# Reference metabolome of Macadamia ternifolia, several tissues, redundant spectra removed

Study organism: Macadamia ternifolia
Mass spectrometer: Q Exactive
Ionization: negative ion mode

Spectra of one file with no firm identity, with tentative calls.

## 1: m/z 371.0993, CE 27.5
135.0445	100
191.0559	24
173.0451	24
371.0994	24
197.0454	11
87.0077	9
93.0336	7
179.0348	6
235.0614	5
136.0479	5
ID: Ranked ion formulas (unconfirmed): C17H15N4O6- 0.17.

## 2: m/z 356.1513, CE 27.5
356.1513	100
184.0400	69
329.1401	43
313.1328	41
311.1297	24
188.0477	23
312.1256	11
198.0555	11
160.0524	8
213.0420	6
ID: Neutral losses: HCN to 329.1401, CH3NO to 311.1297. Peaks explained: 329.1401 C19H21O5-, 312.1256 C18H18NO4-, 311.1297 C19H19O4-, 184.0400 C11H6NO2-. Ion formula probably C20H22NO5-.

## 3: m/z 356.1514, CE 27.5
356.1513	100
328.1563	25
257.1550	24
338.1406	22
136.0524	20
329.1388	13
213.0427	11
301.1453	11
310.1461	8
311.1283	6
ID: Neutral losses: H2O to 338.1406, CO to 328.1563, CH2O2 to 310.1461.

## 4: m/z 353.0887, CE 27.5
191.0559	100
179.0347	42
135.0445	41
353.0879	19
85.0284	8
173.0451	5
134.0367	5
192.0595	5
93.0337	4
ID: Ion formula probably C16H17O9-. This spectrum alone may not be enough to confirm it.
Structure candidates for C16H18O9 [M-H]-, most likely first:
- Chlorogenic Acid, O=C(C=Cc1ccc(O)c(O)c1)OC1CC(O)(C(=O)O)CC(O)C1O 35%
- none of these 65%

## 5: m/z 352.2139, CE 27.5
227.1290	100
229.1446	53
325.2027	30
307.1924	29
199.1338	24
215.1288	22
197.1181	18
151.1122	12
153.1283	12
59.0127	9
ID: Neutral losses: HCN to 325.2027, CH3NO to 307.1924. Ranked ion formulas (unconfirmed): C19H30NO5- 0.65. Assuming C19H30NO5-: assigned ions: 229.1446 C12H21O4-, 227.1290 C12H19O4-.

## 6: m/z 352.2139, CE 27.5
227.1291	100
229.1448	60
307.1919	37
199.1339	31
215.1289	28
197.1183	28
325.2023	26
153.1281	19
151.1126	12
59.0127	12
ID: Neutral losses: CH3NO to 307.1919. Ranked ion formulas (unconfirmed): C19H30NO5- 0.63. Assuming C19H30NO5-: assigned ions: 307.1919 C18H27O4-, 229.1448 C12H21O4-, 227.1291 C12H19O4-, 199.1339 C11H19O3-.

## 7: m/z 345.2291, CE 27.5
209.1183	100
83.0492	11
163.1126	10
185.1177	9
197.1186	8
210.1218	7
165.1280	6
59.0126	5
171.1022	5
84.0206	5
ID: Ranked ion formulas (unconfirmed): C18H33O6- 0.44.

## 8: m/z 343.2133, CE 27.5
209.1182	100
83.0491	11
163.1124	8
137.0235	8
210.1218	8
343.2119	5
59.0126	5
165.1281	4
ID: Ranked ion formulas (unconfirmed): C18H31O6- 0.58; C19H27N4O2- 0.42. Top candidate: [M-H]- of C18H32O6.
